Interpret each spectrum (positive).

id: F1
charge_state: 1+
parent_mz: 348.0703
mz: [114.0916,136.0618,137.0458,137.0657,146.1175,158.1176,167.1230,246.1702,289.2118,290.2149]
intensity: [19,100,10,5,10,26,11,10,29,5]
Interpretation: Tentatively adenosine 5'-monophosphate, Nc1ncnc2c1ncn2C1OC(COP(=O)(O)O)C(O)C1O or a related isomer (C10H14N5O7P, [M+H]+). (p = 0.63). RT 0.5 min.
Ranked candidates for C10H14N5O7P [M+H]+: 2'-Adenylic acid, Nc1ncnc2c1ncn2C1OC(CO)C(O)C1OP(=O)(O)O, p=30%; adenosine 5'-monophosphate, Nc1ncnc2c1ncn2C1OC(COP(=O)(O)O)C(O)C1O, p=10%; 3'-AMP, Nc1ncnc2c1ncn2C1OC(CO)C(OP(=O)(O)O)C1O, p=7%; Alpha-adenosine monophosphate, Nc1ncnc2ncn(C3OC(COP(=O)(O)O)C(O)C3O)c12, p=4%; something else, p=49%
Peak assignments: 114.0916 C6H12NO+

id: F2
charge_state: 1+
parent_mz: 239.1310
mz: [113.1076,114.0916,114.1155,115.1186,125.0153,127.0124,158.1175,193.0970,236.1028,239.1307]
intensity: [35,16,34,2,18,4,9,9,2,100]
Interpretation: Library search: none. Candidate ion formulas, none certain: C13H20ClN2+ (score 0.11, explains 47%). Fragments with one fitting formula: 113.1076 C6H13N2+. RT 0.5 min.

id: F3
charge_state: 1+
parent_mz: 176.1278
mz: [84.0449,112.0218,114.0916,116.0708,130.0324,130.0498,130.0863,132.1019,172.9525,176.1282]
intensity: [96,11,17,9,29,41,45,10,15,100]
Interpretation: Ion C8H18NO3+, likely [M+H]+ of C8H17NO3; structure open. (p = 0.81). RT 0.5 min.
Peak assignments: 176.1282 precursor; 132.1019 C6H14NO2+ (loss of C2H4O); 130.0863 C6H12NO2+ (loss of C2H6O); 116.0708 C5H10NO2+ (loss of C3H8O); 114.0916 C6H12NO+ (loss of C2H6O2); 84.0449 C4H6NO+ (loss of C4H12O2)

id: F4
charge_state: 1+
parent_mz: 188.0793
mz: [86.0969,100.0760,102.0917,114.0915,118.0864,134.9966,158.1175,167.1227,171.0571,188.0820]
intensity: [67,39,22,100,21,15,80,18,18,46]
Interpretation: Ion formula C8H11N3NaO+; adduct and structure open. This ion alone may not settle the call. Much of the strong signal is not assigned to this ion. RT 0.4 min.

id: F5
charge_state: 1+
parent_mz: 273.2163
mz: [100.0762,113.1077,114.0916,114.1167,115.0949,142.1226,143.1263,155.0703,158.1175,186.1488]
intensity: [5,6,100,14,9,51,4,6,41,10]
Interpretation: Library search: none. Candidate ion formulas, none certain: C14H29N2O3+ (score 0.31, explains 57%). Fragments with one fitting formula: 113.1077 C6H13N2+. RT 0.5 min.

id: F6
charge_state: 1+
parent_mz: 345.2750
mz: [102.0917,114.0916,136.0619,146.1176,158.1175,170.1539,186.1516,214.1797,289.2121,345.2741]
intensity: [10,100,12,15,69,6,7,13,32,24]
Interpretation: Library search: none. Candidate ion formulas, none certain: C18H37N2O4+ (score 0.51, explains 75%). Top candidate: [M+H]+ of C18H36N2O4. Under C18H37N2O4+: main product ions: 289.2121 C14H29N2O4+, 214.1797 C12H24NO2+, 170.1539 C10H20NO+, 158.1175 C8H16NO2+, 146.1176 C7H16NO2+, 136.0619 C4H10NO4+, 114.0916 C6H12NO+, 102.0917 C5H12NO+. Mass differences fit C4H8 to 289.2121. RT 0.6 min.

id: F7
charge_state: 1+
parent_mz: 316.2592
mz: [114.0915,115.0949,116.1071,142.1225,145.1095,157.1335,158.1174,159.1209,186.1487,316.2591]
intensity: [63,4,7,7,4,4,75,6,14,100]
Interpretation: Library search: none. Candidate ion formulas, none certain: C16H34N3O3+ (score 0.61, explains 89%). Top candidate: [M+H]+ of C16H33N3O3. Under C16H34N3O3+: fragment formulas: 186.1487 C10H20NO2+, 158.1174 C8H16NO2+, 157.1335 C8H17N2O+, 142.1225 C8H16NO+, 116.1071 C6H14NO+, 114.0915 C6H12NO+. RT 0.4 min.

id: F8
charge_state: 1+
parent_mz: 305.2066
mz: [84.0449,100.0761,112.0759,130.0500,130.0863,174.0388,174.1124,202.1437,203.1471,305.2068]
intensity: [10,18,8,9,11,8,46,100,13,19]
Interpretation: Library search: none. Candidate ion formulas, none certain: C14H29N2O5+ (score 0.30, explains 74%). Fragments with one fitting formula: 130.0500 C5H8NO3+, 84.0449 C4H6NO+. RT 0.5 min.

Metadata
Source: Homo sapiens
Mass spectrometer: Q Exactive
Study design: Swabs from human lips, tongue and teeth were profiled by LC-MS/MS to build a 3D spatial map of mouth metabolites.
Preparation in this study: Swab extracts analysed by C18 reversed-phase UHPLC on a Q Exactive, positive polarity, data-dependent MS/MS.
Method: C18 RP-UHPLC, Q Exactive, positive mode
Material: mouth swab
Data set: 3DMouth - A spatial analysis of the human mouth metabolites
Tags: Human, Swab, Mouth, Teeth
